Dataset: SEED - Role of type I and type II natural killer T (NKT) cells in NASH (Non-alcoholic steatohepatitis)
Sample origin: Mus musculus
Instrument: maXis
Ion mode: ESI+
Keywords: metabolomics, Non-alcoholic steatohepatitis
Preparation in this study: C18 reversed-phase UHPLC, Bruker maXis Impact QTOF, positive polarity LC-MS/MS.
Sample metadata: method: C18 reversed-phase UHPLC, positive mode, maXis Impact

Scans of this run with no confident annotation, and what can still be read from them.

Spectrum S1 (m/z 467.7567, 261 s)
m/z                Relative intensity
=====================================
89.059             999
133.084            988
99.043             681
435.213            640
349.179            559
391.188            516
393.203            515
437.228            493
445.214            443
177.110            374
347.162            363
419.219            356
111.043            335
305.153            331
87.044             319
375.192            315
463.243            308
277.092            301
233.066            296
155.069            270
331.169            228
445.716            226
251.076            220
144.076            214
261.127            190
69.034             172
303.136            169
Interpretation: Low-mass fragments fit 89.059 C4H9O2+, 87.044 C4H7O2+.

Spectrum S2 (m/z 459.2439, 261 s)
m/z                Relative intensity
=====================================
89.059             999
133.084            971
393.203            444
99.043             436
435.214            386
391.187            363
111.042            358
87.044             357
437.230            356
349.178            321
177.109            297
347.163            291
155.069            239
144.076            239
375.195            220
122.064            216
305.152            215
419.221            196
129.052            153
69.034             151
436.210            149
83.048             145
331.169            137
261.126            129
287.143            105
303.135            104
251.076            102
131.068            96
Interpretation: Low-mass fragments fit 144.076 C5H10N3O2+, 89.059 C4H9O2+, 87.044 C4H7O2+, 69.034 C4H5O+.

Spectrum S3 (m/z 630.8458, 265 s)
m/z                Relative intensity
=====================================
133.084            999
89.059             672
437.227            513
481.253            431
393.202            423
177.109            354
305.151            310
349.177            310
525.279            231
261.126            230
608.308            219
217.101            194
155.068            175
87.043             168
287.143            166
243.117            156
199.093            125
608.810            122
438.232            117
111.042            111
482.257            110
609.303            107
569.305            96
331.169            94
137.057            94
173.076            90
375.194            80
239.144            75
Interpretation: Low-mass fragments fit 89.059 C4H9O2+, 87.043 C4H7O2+.

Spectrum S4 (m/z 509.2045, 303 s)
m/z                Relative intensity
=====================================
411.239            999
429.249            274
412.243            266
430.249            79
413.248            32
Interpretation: Formula candidates: C22H39O9P2+ (score 0.10, explains 85%). Losses from the precursor: SO3 to 429.249.

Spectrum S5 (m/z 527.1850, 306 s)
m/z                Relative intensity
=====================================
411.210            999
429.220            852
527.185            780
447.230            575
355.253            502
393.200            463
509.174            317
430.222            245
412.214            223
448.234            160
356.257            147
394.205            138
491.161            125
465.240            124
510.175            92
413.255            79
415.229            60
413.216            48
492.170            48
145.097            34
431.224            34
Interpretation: Losses from the precursor: H2O to 509.174, SO3 to 447.230.

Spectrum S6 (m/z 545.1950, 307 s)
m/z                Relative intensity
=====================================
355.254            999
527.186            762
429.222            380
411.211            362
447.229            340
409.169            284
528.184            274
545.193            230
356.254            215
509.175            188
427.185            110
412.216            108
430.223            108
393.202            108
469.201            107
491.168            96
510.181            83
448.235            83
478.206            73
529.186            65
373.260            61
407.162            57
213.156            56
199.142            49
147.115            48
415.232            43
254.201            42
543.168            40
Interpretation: Losses from the precursor: H2O to 527.186, 2 H2O to 509.175.

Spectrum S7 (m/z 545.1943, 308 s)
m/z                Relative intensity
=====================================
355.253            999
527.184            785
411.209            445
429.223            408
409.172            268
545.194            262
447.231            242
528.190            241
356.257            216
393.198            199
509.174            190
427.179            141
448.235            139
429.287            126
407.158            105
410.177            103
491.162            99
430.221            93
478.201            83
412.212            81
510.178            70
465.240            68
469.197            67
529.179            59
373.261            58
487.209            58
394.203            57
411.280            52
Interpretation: Losses from the precursor: H2O to 527.184, 2 H2O to 509.174.

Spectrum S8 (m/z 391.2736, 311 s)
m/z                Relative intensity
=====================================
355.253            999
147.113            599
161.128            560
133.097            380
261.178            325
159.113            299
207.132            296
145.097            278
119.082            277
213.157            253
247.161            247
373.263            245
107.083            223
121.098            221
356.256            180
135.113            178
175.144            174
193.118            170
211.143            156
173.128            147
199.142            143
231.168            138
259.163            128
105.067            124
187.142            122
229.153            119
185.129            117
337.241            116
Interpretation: Losses from the precursor: H2O to 373.263, 2 H2O to 355.253, 3 H2O to 337.241.

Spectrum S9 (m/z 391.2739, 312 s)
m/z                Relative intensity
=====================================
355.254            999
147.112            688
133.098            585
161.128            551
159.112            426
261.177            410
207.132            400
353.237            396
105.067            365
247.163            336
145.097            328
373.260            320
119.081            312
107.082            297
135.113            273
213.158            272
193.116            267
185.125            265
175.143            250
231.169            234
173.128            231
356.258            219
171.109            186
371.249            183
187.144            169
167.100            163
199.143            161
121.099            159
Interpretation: Losses from the precursor: 2 H2O to 355.254. Low-mass fragments fit 147.112 C6H15N2O2+, 145.097 C6H13N2O2+, 119.081 C4H11N2O2+.

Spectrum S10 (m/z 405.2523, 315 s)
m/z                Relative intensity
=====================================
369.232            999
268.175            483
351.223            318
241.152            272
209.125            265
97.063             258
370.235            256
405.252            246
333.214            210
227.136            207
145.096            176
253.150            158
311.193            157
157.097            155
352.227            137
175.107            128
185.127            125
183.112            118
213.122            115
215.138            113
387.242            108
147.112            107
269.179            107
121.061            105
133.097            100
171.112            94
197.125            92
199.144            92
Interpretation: Losses from the precursor: H2O to 387.242, 2 H2O to 369.232. Low-mass fragments fit 147.112 C6H15N2O2+.

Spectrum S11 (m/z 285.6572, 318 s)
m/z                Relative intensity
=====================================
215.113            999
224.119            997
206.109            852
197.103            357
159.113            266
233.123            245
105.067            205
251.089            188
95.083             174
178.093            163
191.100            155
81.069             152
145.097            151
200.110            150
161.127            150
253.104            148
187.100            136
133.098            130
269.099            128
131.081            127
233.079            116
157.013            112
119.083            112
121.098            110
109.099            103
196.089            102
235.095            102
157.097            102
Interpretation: Unknown.

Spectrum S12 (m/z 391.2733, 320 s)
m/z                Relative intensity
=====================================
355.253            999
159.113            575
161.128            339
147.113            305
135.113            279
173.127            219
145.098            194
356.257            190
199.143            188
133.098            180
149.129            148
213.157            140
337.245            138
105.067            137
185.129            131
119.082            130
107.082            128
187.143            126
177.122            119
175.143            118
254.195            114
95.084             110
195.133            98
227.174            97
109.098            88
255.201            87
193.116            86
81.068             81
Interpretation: Formula candidates: C18H39N4O3S+ (score 0.10, explains 78%). Losses from the precursor: 2 H2O to 355.253.

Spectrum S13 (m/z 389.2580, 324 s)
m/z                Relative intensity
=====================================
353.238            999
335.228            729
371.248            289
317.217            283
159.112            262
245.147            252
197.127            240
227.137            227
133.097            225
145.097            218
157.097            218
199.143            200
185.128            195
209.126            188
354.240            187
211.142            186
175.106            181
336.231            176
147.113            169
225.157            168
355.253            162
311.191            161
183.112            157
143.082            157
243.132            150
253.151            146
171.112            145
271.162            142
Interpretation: Losses from the precursor: H2O to 371.248, 2 H2O to 353.238, 3 H2O to 335.228.

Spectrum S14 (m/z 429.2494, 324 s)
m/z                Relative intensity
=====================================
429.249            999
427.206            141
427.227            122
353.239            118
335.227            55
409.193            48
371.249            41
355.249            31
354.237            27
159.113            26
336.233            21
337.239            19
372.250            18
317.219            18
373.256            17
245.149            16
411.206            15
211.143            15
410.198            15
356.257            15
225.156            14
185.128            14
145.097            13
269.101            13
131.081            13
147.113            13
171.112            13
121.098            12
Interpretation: Losses from the precursor: C2H2O3 to 355.249. Low-mass fragments fit 145.097 C6H13N2O2+.

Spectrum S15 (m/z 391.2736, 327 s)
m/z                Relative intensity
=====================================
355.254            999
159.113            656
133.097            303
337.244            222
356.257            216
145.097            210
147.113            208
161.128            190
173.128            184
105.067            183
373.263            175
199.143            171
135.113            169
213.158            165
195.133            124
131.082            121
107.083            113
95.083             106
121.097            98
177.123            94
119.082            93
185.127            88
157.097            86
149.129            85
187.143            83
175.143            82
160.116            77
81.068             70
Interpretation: Formula candidates: C18H39N4O3S+ (score 0.08, explains 78%). Losses from the precursor: H2O to 373.263, 2 H2O to 355.254, 3 H2O to 337.244.

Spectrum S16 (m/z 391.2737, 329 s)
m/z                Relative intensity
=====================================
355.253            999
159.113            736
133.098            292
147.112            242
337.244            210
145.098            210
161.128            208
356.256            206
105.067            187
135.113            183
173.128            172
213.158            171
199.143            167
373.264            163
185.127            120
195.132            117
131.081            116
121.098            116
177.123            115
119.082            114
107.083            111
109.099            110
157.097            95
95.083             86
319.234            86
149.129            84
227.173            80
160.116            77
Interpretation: Formula candidates: C18H39N4O3S+ (score 0.08, explains 79%). Losses from the precursor: H2O to 373.264, 2 H2O to 355.253. Low-mass fragments fit 147.112 C6H15N2O2+.

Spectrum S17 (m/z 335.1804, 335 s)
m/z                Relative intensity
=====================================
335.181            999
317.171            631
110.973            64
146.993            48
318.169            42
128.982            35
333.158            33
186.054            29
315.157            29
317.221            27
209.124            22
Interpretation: Formula candidates: C14H27N2O7+ (score 0.78, explains 55%). The first would be C14H26N2O7 as [M+H]+. Assuming C14H27N2O7+: fragment formulas: 317.171 C14H25N2O6+, 146.993 C4H3O6+, 128.982 C4HO5+. Losses from the precursor: H2O to 317.171.

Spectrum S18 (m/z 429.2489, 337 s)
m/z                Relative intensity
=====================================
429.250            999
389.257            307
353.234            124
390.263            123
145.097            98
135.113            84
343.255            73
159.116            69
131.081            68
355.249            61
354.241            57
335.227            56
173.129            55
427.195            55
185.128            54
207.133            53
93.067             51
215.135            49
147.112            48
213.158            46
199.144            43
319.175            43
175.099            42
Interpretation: Losses from the precursor: C2H2O3 to 355.249. Low-mass fragments fit 131.081 C5H11N2O2+.

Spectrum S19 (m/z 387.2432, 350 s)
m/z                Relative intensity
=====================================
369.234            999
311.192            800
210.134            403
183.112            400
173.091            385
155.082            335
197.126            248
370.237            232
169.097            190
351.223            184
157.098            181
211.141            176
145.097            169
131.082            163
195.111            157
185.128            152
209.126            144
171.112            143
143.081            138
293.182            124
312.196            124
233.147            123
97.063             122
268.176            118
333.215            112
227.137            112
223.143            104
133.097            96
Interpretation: Losses from the precursor: H2O to 369.234, 2 H2O to 351.223.
